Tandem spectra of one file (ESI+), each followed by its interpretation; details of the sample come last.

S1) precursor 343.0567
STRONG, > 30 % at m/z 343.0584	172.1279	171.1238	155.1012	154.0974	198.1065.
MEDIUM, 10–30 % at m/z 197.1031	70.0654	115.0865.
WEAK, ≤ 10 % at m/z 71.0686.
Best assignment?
Low-mass fragments fit 115.0865 C5H11N2O+, 70.0654 C4H8N+. Commonly read as 70.0654 (proline immonium), though other structures fit. Eluted at 1.6 min.

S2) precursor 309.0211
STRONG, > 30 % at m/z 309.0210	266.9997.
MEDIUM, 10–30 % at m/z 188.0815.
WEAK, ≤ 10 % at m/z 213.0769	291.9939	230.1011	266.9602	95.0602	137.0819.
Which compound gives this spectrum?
Reads as siloxane background ion. Confidence 0.95. Eluted at 1.8 min.

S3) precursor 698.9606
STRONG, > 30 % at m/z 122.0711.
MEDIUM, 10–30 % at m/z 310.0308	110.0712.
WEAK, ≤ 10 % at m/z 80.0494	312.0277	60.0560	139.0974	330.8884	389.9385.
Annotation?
Low-mass fragments fit 139.0974 C6H11N4+, 122.0711 C6H8N3+, 110.0712 C5H8N3+, 80.0494 C5H6N+. Eluted at 1.6 min.

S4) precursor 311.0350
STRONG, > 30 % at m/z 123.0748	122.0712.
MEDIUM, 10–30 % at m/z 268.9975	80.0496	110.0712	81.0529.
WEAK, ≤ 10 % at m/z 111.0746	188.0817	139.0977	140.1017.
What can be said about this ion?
Low-mass fragments fit 110.0712 C5H8N3+, 80.0496 C5H6N+. Eluted at 1.6 min.

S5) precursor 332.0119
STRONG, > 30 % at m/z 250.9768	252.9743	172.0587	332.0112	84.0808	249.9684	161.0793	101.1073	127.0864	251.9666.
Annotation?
Ion C11H12BrN5NaO+, likely [M+Na]+ of C11H12BrN5O; structure open. Another ion of the same compound would help confirm this. Confidence 0.83. Eluted at 1.7 min.
Peaks: 332.0112 = C11H12BrN5NaO+ (precursor); 250.9768 = C6H7BrN5Na+•; 172.0587 = C6H7N5Na+ loss of C5H5BrO; 161.0793 = C6H10N4Na+ loss of C5H2BrNO; 127.0864 = C6H11N2O+; 84.0808 = C5H10N+

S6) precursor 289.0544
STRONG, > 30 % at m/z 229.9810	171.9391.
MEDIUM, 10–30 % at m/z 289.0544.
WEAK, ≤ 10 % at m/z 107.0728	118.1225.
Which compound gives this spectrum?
Reads as inorganic or metal-containing ion. Confidence 0.80. Eluted at 1.5 min.

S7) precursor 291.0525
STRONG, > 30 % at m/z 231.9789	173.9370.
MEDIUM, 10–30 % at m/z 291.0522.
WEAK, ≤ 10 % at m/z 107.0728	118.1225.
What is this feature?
Reads as inorganic or metal-containing ion. Confidence 0.80. Eluted at 1.5 min.

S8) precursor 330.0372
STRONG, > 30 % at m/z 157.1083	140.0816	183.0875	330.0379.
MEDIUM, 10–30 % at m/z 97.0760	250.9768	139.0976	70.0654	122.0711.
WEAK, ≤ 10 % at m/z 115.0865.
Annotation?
Ion C11H15BrN5O2+, likely [M+H]+ of C11H14BrN5O2; structure open. The selected precursor is its M+2 isotope peak. Confidence 0.76. Eluted at 1.4 min.

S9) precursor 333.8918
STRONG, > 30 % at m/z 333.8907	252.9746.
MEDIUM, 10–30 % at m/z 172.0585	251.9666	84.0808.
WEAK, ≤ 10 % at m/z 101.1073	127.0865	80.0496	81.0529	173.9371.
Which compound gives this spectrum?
Low-mass fragments fit 127.0865 C6H11N2O+, 101.1073 C5H13N2+, 84.0808 C5H10N+, 80.0496 C5H6N+. Commonly read as 84.0808 (lysine or pipecolate immonium), though other structures fit. Eluted at 1.5 min.

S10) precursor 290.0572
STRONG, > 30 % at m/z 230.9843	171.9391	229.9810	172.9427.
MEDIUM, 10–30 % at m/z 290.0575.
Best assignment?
Reads as inorganic or metal-containing ion. Confidence 0.80. Eluted at 1.5 min.

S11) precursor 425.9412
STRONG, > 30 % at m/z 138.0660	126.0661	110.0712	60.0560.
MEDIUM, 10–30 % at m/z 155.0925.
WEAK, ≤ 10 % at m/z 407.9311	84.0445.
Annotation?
Low-mass fragments fit 155.0925 C6H11N4O+, 138.0660 C6H8N3O+, 126.0661 C5H8N3O+, 110.0712 C5H8N3+. Commonly read as 110.0712 (histidine immonium), though other structures fit. Eluted at 1.7 min.

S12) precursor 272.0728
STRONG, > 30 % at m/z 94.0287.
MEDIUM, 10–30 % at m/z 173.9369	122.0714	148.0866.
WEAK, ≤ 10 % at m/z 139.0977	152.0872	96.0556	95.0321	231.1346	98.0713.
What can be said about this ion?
Low-mass fragments fit 94.0287 C5H4NO+. Eluted at 1.7 min.

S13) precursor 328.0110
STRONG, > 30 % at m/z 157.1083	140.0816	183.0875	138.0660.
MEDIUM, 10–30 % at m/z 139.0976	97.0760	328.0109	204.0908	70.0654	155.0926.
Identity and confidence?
Low-mass fragments fit 97.0760 C5H9N2+, 70.0654 C4H8N+. Eluted at 1.5 min.

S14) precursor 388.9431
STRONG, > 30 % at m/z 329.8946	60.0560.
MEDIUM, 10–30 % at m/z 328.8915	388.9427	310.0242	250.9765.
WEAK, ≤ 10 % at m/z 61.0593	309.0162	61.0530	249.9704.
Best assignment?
Ion formula C11H12Br2N5O+; adduct and structure open. The selected precursor is its M+1 isotope peak. Eluted at 1.8 min.

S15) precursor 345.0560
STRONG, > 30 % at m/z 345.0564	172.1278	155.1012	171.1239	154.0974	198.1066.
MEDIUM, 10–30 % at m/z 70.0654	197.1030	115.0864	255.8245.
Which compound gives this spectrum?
Low-mass fragments fit 115.0864 C5H11N2O+, 70.0654 C4H8N+. Commonly read as 70.0654 (proline immonium), though other structures fit. Eluted at 1.6 min.

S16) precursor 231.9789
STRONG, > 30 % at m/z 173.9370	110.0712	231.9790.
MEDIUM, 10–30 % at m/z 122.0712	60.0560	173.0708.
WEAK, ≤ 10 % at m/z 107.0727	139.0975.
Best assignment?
Unknown. Eluted at 1.7 min.

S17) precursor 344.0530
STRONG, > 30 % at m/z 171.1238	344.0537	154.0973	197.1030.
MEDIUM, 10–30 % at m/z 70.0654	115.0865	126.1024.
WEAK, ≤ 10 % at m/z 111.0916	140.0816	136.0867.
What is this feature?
Ion formula probably C12H17BrN5O2+. The selected precursor is its M+2 isotope peak. Confidence 0.62. Eluted at 1.6 min.

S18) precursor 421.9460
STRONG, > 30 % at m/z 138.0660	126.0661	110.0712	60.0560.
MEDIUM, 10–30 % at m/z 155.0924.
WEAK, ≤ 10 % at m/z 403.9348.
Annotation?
Low-mass fragments fit 155.0924 C6H11N4O+, 138.0660 C6H8N3O+, 126.0661 C5H8N3O+, 110.0712 C5H8N3+. Commonly read as 110.0712 (histidine immonium), though other structures fit. Eluted at 1.6 min.

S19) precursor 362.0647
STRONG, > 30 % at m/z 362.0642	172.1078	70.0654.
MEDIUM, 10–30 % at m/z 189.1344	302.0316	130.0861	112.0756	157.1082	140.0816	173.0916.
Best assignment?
Candidate ion formulas, none certain: C12H16N3O8S+ (77% of fragment height). Top candidate: [M+H]+ of C12H15N3O8S. Under C12H16N3O8S+: fragments: 302.0316 C11H12NO7S+, 173.0916 C7H13N2O3+, 140.0816 C6H10N3O+, 130.0861 C6H12NO2+, 112.0756 C6H10NO+, 70.0654 C4H8N+. Eluted at 1.8 min.

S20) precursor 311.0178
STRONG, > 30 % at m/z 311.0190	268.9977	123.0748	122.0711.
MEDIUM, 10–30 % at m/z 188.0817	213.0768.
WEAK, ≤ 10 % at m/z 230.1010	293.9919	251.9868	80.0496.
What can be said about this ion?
Neutral losses: NH3 to 293.9919. Low-mass fragments fit 80.0496 C5H6N+. Eluted at 1.5 min.

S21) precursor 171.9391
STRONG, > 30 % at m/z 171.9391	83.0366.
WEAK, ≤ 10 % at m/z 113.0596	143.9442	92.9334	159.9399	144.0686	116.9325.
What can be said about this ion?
Ion formula probably C5H3BrNO+. May be an in-source fragment. Eluted at 1.6 min.

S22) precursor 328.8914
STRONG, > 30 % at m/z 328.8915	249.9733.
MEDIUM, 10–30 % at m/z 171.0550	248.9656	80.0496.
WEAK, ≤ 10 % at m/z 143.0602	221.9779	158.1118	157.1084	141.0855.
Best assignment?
Low-mass fragments fit 80.0496 C5H6N+. Eluted at 1.8 min.

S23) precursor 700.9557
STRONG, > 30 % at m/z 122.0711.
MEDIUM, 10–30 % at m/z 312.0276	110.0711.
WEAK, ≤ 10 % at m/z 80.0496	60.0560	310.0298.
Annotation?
Low-mass fragments fit 122.0711 C6H8N3+, 110.0711 C5H8N3+, 80.0496 C5H6N+. Eluted at 1.6 min.

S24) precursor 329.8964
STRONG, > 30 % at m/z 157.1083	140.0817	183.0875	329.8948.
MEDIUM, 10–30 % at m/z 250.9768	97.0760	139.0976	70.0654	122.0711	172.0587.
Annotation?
Low-mass fragments fit 122.0711 C6H8N3+, 97.0760 C5H9N2+, 70.0654 C4H8N+. Eluted at 1.5 min.

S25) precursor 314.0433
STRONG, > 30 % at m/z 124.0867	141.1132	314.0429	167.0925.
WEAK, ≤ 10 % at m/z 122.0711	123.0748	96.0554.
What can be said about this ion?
Low-mass fragments fit 124.0867 C6H10N3+, 122.0711 C6H8N3+. Eluted at 1.8 min.

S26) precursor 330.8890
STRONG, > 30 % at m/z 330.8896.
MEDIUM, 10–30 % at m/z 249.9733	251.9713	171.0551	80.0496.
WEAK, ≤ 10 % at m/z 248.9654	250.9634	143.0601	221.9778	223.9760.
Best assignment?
Reads as inorganic or metal-containing ion. Confidence 0.80. Eluted at 1.8 min.

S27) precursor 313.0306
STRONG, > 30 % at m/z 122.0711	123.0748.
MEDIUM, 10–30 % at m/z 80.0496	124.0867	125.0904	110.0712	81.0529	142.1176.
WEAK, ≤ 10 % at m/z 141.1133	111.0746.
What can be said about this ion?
Low-mass fragments fit 110.0712 C5H8N3+, 80.0496 C5H6N+. Eluted at 1.5 min.

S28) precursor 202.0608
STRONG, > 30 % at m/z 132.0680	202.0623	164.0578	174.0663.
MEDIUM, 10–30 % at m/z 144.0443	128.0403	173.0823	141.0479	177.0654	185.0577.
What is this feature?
Ion C10H8N3O2+, likely [M+H]+ of C10H7N3O2; structure open. Confidence 0.81. Eluted at 1.6 min.
Peaks: 202.0623 = C10H8N3O2+ (precursor); 185.0577 = C10H7N3O+•; 174.0663 = C9H8N3O+ loss of CO; 144.0443 = C9H6NO+ loss of CH2N2O; 132.0680 = C8H8N2+•

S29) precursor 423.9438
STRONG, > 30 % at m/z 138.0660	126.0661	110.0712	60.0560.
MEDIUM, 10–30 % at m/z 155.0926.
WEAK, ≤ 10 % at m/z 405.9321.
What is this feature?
Low-mass fragments fit 155.0926 C6H11N4O+, 138.0660 C6H8N3O+, 126.0661 C5H8N3O+, 110.0712 C5H8N3+. Commonly read as 110.0712 (histidine immonium), though other structures fit. Eluted at 1.6 min.

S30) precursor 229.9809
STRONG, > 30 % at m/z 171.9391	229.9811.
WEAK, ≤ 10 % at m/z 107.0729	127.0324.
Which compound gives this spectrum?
Ion formula probably C8H9BrNO2+. Confidence 0.81. Eluted at 1.5 min.
Peaks: 229.9811 = C8H9BrNO2+ (precursor); 171.9391 = C5H3BrNO+ loss of C3H6O

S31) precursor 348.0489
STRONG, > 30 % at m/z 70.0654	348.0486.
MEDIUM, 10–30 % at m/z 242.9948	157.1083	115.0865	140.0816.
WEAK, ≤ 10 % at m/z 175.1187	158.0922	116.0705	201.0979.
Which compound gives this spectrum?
Low-mass fragments fit 158.0922 C6H12N3O2+, 140.0816 C6H10N3O+, 116.0705 C5H10NO2+, 115.0865 C5H11N2O+, 70.0654 C4H8N+. Commonly read as 70.0654 (proline immonium), though other structures fit. Candidate ion formulas, none certain: C11H14N3O8S+ (77% of fragment height). Eluted at 1.4 min.

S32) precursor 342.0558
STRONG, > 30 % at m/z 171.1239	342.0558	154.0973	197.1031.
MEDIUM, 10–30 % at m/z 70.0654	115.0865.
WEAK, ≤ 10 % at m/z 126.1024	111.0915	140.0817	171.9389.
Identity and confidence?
Ion C12H17BrN5O2+, likely [M+H]+ of C12H16BrN5O2; structure open. Confidence 0.81. Eluted at 1.6 min.
Peaks: 342.0558 = C12H17BrN5O2+ (precursor); 197.1031 = C8H13N4O2+ loss of C4H4BrN; 171.9389 = C5H3BrNO+ loss of C7H14N4O; 171.1239 = C7H15N4O+ loss of C5H2BrNO; 154.0973 = C7H12N3O+ loss of C5H5BrN2O; 140.0817 = C6H10N3O+; 126.1024 = C6H12N3+; 115.0865 = C5H11N2O+; 111.0915 = C6H11N2+; 70.0654 = C4H8N+
Possible structures for C12H16BrN5O2 [M+H]+ (probability): CN1C(=N)NC(=O)C1CCCNC(=O)c1cc(Br)c[nH]1 (in silico) (0.16); none of these (0.84)

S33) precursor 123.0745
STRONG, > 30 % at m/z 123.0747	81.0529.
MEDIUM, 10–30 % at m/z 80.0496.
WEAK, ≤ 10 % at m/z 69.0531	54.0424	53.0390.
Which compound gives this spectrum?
Ion formula probably C6H8N3+. The selected precursor is its M+1 isotope peak. Eluted at 1.7 min.

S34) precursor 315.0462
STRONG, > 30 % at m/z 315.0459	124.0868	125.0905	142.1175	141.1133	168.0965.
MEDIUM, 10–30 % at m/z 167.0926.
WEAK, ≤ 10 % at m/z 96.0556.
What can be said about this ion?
Low-mass fragments fit 96.0556 C4H6N3+. Eluted at 1.5 min.

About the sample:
Source given for the study: environmental samples
MS platform: Q Exactive
Method: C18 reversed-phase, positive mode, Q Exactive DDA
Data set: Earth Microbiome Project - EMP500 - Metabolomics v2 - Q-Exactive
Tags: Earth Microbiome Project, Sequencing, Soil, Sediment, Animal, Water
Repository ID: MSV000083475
